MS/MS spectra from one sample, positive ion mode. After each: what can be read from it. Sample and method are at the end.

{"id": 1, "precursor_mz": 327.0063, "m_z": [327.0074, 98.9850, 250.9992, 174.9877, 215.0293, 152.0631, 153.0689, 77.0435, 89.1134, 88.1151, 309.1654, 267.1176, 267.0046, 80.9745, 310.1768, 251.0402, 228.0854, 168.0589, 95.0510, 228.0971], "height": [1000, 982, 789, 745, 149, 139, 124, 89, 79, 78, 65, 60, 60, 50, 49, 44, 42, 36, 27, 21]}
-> The ion is C9H19Cl3O4P+. A better scan would help confirm this. RT = 5.0 min

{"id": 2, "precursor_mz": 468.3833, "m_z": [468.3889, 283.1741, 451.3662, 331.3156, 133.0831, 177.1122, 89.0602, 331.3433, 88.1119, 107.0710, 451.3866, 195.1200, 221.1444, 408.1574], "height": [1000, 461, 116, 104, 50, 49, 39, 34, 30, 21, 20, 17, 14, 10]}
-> Ion formula probably C24H54NO7+. A better scan would help confirm this. (p = 0.67). RT = 4.9 min.
Peaks:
  468.3889: C24H54NO7+ (precursor)
  451.3662: C24H51O7+ (NH3 lost)
  283.1741: C12H27O7+
  107.0710: C4H11O3+
Ranked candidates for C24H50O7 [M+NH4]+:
  Hexaethylene glycol monododecyl ether, CCCCCCCCCCCCOCCOCCOCCOCCOCCOCCO, p=0.28
  CCCCCCCCCCC(C)OCCOCCOCCOCCOCCOCCO (in silico), p=0.03
  not listed, p=0.69

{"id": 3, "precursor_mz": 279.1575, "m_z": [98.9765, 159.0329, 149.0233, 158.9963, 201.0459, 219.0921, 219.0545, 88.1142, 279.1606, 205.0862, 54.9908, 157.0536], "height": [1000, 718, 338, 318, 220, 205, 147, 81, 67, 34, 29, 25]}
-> Ion formula probably C16H23O4+. Possibly formed in the source. Much of the strong signal is not assigned to this ion. RT = 4.9 min

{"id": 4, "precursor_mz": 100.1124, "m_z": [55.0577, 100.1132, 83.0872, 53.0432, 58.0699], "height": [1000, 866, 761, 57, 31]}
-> The ion is C6H14N+. RT = 5.2 min

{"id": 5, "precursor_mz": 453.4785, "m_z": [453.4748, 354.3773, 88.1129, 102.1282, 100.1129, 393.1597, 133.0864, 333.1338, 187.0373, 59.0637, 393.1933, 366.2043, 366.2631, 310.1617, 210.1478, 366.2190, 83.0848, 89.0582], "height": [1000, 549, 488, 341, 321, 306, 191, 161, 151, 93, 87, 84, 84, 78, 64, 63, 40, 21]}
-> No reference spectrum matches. Formula: undetermined. Low-mass fragments fit 102.1282 C6H16N+, 100.1129 C6H14N+, 88.1129 C5H14N+, 83.0848 C6H11+. RT = 5.0 min

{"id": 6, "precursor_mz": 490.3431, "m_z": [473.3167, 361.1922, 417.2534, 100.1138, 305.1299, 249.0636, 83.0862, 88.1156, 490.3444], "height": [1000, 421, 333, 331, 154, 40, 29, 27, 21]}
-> Ion formula probably C29H49NO3P+. (p = 0.64). RT = 4.7 min.
Peaks:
  490.3444: C29H49NO3P+ (precursor)
  473.3167: C29H46O3P+ (NH3 lost)
  417.2534: C25H38O3P+ (C4H11N lost)
  361.1922: C21H30O3P+
  305.1299: C17H22O3P+
Ranked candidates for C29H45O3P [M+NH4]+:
  bis(2,4-ditert-butylphenyl) methyl phosphite, COP(Oc1ccc(C(C)(C)C)cc1C(C)(C)C)Oc1ccc(C(C)(C)C)cc1C(C)(C)C, p=0.30
  CC(C)(C)c1ccc(OP(C)(=O)Oc2ccc(C(C)(C)C)cc2C(C)(C)C)c(C(C)(C)C)c1, p=0.11
  not listed, p=0.59

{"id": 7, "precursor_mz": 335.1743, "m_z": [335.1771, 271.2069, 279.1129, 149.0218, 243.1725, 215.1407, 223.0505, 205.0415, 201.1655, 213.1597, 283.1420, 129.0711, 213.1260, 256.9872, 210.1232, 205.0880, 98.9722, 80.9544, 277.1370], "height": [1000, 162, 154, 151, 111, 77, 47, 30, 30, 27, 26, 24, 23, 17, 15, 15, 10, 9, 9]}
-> Ion formula probably C19H28O3P+. Possibly formed in the source. RT = 4.6 min

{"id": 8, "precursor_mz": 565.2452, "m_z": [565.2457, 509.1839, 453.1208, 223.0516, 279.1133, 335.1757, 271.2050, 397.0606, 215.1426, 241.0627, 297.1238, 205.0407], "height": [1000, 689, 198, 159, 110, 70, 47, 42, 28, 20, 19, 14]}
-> Ion formula probably C29H43O7P2+. (p = 0.58). RT = 4.7 min.
Peaks:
  565.2457: C29H43O7P2+ (precursor)
  509.1839: C25H35O7P2+ (C4H8 lost)
  453.1208: C21H27O7P2+
  397.0606: C17H19O7P2+
  271.2050: C19H27O+
  223.0516: C11H12O3P+
  215.1426: C15H19O+

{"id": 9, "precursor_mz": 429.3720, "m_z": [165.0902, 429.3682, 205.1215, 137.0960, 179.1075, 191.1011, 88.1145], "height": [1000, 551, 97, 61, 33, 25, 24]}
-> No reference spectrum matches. Candidate ion formulas, none certain: C29H49O2+ 0.67. Under C29H49O2+: fragments: 205.1215 C13H17O2+, 165.0902 C10H13O2+, 137.0960 C9H13O+. RT = 5.1 min

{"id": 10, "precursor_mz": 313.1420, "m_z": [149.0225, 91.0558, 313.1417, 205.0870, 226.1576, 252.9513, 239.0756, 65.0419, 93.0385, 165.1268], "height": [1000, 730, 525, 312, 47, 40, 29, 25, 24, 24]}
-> [M+H]+ of C19H20O4; probably Benzyl butyl phthalate, CCCCOC(=O)c1ccccc1C(=O)OCc1ccccc1 or a near isomer. A better scan would help confirm this. (p = 0.87). RT = 5.2 min.
Peaks:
  313.1417: C19H21O4+ (precursor)
  205.0870: C12H13O3+
  149.0225: C8H5O3+
Ranked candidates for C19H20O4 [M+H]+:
  Benzyl butyl phthalate, CCCCOC(=O)c1ccccc1C(=O)OCc1ccccc1, p=0.87
  not listed, p=0.13

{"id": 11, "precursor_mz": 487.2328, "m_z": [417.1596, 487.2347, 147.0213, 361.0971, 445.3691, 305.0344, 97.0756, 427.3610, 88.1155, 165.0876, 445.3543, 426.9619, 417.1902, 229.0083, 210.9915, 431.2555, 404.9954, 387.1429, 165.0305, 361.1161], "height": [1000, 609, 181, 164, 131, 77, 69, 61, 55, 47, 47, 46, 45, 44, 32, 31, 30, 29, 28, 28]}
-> C24H41O6P2+; most likely C24H40O6P2 as [M+H]+. No structure assigned. A better scan would help confirm this. (p = 0.71). RT = 5.2 min.
Peaks:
  487.2347: C24H41O6P2+ (precursor)
  417.1596: C19H31O6P2+ (C5H10 lost)
  361.0971: C15H23O6P2+
  305.0344: C11H15O6P2+
  147.0213: C5H8O3P+
Ranked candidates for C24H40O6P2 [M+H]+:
  CC(C)(C)COP1OCC2(CO1)COP(Oc1ccc(C(C)(C)C)cc1C(C)(C)C)OC2 (in silico), p=0.13
  not listed, p=0.87

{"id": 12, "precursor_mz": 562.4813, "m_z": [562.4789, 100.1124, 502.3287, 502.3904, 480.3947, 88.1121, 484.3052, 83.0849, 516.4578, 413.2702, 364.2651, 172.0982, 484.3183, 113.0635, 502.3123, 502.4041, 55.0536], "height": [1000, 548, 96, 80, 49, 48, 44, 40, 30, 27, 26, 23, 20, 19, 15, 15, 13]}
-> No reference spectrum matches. Candidate ion formulas, none certain: C35H64NO4+ 0.43. Low-mass fragments fit 100.1124 C6H14N+, 88.1121 C5H14N+, 83.0849 C6H11+. RT = 5.0 min

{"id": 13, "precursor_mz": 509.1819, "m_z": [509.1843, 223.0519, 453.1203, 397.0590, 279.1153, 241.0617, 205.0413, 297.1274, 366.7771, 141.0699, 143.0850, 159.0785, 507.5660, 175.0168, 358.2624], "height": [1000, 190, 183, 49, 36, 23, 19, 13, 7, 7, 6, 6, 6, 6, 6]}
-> Reads as metal adduct ion. (p = 0.66). RT = 4.7 min

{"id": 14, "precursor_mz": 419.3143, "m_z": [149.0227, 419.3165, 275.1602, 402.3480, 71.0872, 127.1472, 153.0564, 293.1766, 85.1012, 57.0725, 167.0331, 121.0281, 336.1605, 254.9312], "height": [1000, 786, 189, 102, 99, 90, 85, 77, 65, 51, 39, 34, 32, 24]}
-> The ion is C26H43O4+. A better scan would help confirm this. (p = 0.94). RT = 5.0 min.
Peaks:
  419.3165: C26H43O4+ (precursor)
  293.1766: C17H25O4+
  149.0227: C8H5O3+
  85.1012: C6H13+
Ranked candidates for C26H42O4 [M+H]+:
  Diisononyl phthalate, CC(C)CCCCCCOC(=O)c1ccccc1C(=O)OCCCCCCC(C)C, p=0.11
  bis(4,5-dimethylheptyl) benzene-1,2-dicarboxylate, CCC(C)C(C)CCCOC(=O)c1ccccc1C(=O)OCCCC(C)C(C)CC, p=0.06
  CC(C)CCCCCCOC(=O)c1ccccc1C(=O)OCCC(C)CC(C)(C)C, p=0.05
  CCCCC(C)CCCOC(=O)c1ccccc1C(=O)OCCCCCCC(C)C, p=0.05
  Octyl decyl phthalate, CCCCCCCCCCOC(=O)c1ccccc1C(=O)OCCCCCCCC, p=0.04
  not listed, p=0.69

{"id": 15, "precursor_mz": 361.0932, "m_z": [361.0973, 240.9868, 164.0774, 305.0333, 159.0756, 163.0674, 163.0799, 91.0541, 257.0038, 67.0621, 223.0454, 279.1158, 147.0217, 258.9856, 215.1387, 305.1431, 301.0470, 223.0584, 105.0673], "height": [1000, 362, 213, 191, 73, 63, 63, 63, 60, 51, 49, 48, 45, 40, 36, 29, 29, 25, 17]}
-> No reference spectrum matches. Formula: undetermined. Neutral losses: C4H8 to 305.0333. Low-mass fragments fit 91.0541 C7H7+. RT = 4.6 min

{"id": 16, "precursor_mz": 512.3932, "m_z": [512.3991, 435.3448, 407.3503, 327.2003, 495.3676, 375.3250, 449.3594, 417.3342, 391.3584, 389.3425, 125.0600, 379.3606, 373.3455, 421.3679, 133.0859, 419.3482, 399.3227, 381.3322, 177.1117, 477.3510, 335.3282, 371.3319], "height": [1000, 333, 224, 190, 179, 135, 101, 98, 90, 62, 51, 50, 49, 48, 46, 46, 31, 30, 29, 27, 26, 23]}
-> Ion formula probably C29H54NO6+. (p = 0.69). RT = 4.9 min.
Peaks:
  512.3991: C29H54NO6+ (precursor)
  495.3676: C29H51O6+ (NH3 lost)
  435.3448: C27H47O4+ (C2H7NO2 lost)
  421.3679: C27H49O3+ (C2H5NO3 lost)
  417.3342: C27H45O3+ (C2H9NO3 lost)
  407.3503: C26H47O3+
  391.3584: C26H47O2+
  389.3425: C26H45O2+
  375.3250: C25H43O2+
  373.3455: C26H45O+
  371.3319: C26H43O+
  125.0600: C7H9O2+

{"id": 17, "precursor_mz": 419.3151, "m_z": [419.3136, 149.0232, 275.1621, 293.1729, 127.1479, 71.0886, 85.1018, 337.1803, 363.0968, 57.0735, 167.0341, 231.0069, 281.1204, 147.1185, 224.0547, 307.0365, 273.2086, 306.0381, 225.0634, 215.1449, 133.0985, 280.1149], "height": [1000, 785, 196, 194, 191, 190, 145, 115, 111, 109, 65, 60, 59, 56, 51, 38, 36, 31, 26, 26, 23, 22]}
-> C26H43O4+; most likely C26H42O4 as [M+H]+. No structure assigned. A better scan would help confirm this. (p = 0.84). RT = 4.6 min.
Peaks:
  419.3136: C26H43O4+ (precursor)
  167.0341: C8H7O4+
  149.0232: C8H5O3+
  127.1479: C9H19+
  85.1018: C6H13+
Ranked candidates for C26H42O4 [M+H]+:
  Diisononyl phthalate, CC(C)CCCCCCOC(=O)c1ccccc1C(=O)OCCCCCCC(C)C, p=0.19
  bis(4,5-dimethylheptyl) benzene-1,2-dicarboxylate, CCC(C)C(C)CCCOC(=O)c1ccccc1C(=O)OCCCC(C)C(C)CC, p=0.05
  Bis(3,5,5-trimethylhexyl) phthalate, CC(CCOC(=O)c1ccccc1C(=O)OCCC(C)CC(C)(C)C)CC(C)(C)C, p=0.04
  not listed, p=0.72

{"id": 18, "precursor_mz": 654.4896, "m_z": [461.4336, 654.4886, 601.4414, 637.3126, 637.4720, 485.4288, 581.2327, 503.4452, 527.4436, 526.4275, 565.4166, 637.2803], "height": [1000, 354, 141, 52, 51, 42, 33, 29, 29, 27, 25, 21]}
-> C37H68NO8+; most likely C37H64O8 as [M+NH4]+. No structure assigned. (p = 0.76). RT = 5.3 min.
Peaks:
  654.4886: C37H68NO8+ (precursor)
  637.4720: C37H65O8+ (NH3 lost)
  461.4336: C31H57O2+

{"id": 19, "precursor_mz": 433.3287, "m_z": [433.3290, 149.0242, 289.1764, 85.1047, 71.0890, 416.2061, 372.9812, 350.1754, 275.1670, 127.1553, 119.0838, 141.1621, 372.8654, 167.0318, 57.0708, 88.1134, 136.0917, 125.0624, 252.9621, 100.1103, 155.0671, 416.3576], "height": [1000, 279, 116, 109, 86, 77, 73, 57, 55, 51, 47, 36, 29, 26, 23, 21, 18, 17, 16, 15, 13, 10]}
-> The ion is C27H45O4+. A better scan would help confirm this. RT = 5.0 min

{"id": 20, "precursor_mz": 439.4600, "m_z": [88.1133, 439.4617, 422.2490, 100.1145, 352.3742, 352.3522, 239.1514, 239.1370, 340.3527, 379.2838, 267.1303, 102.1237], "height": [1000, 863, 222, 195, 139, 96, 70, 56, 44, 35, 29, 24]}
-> The ion is C28H59N2O+. A better scan would help confirm this. (p = 0.93). RT = 5.3 min.
Peaks:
  439.4617: C28H59N2O+ (precursor)
  88.1133: C5H14N+

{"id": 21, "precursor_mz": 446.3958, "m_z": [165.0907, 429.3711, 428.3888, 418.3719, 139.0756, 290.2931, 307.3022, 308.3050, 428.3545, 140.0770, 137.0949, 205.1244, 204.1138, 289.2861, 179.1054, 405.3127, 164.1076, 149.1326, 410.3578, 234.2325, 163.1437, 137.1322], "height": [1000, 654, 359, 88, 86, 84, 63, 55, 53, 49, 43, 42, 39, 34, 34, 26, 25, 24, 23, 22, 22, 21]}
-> Ion formula probably C29H52NO2+. This ion alone may not settle the call. (p = 0.84). RT = 5.0 min.
Peaks:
  429.3711: C29H49O2+ (NH3 lost)
  428.3888: C29H50NO+ (H2O lost)
  165.0907: C10H13O2+
  139.0756: C8H11O2+

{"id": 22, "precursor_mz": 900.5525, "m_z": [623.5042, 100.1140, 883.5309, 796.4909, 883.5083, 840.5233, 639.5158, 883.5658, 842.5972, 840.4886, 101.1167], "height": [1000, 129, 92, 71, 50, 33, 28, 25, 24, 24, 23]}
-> Ion formula probably C47H83NO13P+. (p = 0.62). RT = 5.1 min.
Peaks:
  883.5309: C47H80O13P+ (NH3 lost)

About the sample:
Organism or sample type: Rattus norvegicus
Treatment: untrained control
Method: RP LC-QTOF
Time: 106 week of age
Strain: low responder to training (LRT)
Sex: Female
Material: plasma
Study: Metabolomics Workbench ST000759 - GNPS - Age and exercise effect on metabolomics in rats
